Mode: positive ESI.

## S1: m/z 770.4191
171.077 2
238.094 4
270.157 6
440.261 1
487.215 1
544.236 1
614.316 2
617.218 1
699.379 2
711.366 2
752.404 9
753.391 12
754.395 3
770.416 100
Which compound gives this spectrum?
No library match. No formula scored well. Neutral losses: NH3 to 753.391. By mass alone: 171.077 C7H11N2O3+. Elutes at 1.1 min.

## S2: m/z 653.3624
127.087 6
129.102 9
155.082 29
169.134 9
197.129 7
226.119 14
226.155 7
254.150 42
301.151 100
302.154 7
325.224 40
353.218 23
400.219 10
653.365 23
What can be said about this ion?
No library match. No formula scored well. By mass alone: 169.134 C9H17N2O+, 155.082 C7H11N2O2+, 129.102 C6H13N2O+, 127.087 C6H11N2O+. Elutes at 2.2 min.

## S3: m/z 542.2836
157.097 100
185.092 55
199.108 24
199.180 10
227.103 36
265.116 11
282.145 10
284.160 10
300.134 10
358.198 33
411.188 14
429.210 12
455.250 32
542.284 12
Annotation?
Likely formula C24H39N5O9 ([M+H]+, ion C24H40N5O9+). A better scan would help confirm this. Estimated probability 0.73. Elutes at 2.3 min.
Possible structures for C24H39N5O9 [M+H]+ (probability): CC(C)CC(NC(=O)C(CCC(=O)O)NC(=O)C1CCCN1C(=O)C1CCCN1C(=O)C(N)CO)C(=O)O (in silico) 0.09 | CCC(C)C(NC(=O)C(CCC(=O)O)NC(=O)C1CCCN1C(=O)C1CCCN1C(=O)C(N)CO)C(=O)O (in silico) 0.06 | something else 0.85
Peak assignments: 542.284 precursor | 455.250 C21H35N4O7+ (loss of C3H5NO2) | 429.210 C19H31N3O8+• | 411.188 C18H27N4O7+ | 358.198 C16H28N3O6+ | 284.160 C13H22N3O4+ | 282.145 C13H20N3O4+ | 227.103 C10H15N2O4+ | 199.180 C11H23N2O+ | 199.108 C9H15N2O3+ | 185.092 C8H13N2O3+ | 157.097 C7H13N2O2+

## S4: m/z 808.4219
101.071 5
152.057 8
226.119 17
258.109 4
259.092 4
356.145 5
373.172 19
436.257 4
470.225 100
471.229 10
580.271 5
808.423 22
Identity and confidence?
Best ion formula, uncertain: C36H58N9O12+. Estimated probability 0.68. Elutes at 2.3 min.
Peak assignments: 808.423 precursor | 356.145 C15H22N3O7+ | 258.109 C10H16N3O5+ | 226.119 C10H16N3O3+ | 152.057 C5H6N5O+ | 101.071 C4H9N2O+

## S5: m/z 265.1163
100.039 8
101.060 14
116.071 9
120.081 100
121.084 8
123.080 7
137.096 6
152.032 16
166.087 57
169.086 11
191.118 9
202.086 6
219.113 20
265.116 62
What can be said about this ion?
Likely formula C11H18N2O4 ([M+Na]+, ion C11H18N2NaO4+). A better scan would help confirm this. Estimated probability 0.86. Elutes at 2.3 min.
Peak assignments: 265.116 precursor | 191.118 C11H15N2O+ (loss of H3NaO3) | 169.086 C9H13O3+ (loss of C2H5N2NaO) | 166.087 C9H12NO2+ (loss of C2H6NNaO2) | 152.032 C5H7NNaO3+ | 137.096 C9H13O+ | 123.080 C8H11O+ | 120.081 C8H10N+ | 116.071 C5H10NO2+ | 101.060 C5H9O2+ | 100.039 C4H6NO2+

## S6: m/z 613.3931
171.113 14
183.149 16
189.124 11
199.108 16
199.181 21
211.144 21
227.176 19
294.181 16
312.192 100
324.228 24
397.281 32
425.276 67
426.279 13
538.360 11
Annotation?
Likely formula C29H52N6O8 ([M+H]+, ion C29H53N6O8+). A better scan would help confirm this. Estimated probability 0.74. Elutes at 3.0 min.
Peak assignments: 538.360 C27H48N5O6+ (loss of C2H5NO2) | 425.276 C21H37N4O5+ | 324.228 C17H30N3O3+ | 312.192 C15H26N3O4+ | 294.181 C15H24N3O3+ | 227.176 C12H23N2O2+ | 211.144 C11H19N2O2+ | 199.181 C11H23N2O+ | 199.108 C9H15N2O3+ | 189.124 C8H17N2O3+ | 183.149 C10H19N2O+ | 171.113 C8H15N2O2+

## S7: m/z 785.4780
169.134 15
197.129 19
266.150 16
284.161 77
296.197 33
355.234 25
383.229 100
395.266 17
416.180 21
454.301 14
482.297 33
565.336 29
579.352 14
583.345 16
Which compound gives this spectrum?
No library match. No formula scored well. By mass alone: 169.134 C9H17N2O+. Elutes at 3.1 min.

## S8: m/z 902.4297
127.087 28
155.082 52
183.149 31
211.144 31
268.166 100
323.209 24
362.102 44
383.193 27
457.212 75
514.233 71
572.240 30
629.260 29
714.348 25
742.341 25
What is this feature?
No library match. No formula scored well. By mass alone: 155.082 C7H11N2O2+, 127.087 C6H11N2O+. Elutes at 3.2 min.

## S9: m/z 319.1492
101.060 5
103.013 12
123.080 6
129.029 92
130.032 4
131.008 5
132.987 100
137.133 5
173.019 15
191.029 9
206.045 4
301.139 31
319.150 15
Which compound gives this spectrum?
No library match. No formula scored well. Neutral losses: H2O to 301.139. By mass alone: 123.080 C8H11O+. Elutes at 5.0 min.

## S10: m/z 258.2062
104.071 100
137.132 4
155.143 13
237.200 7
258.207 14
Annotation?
Likely formula C14H27NO3 ([M+H]+, ion C14H28NO3+). Estimated probability 0.75. Elutes at 5.9 min.
Peak assignments: 258.207 precursor | 155.143 C10H19O+ | 137.132 C10H17+ | 104.071 C4H10NO2+

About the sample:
Organism or sample type: Pseudomonas sp. GM24
Mass spectrometer: Q Exactive
Method: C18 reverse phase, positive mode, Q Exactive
Extract: methanol-water (1:1)
Strain: Pseudomonas sp. GM24
Material: culture supernatant
Medium: R2A
Project: Populus trees 153 microbial isolates
MassIVE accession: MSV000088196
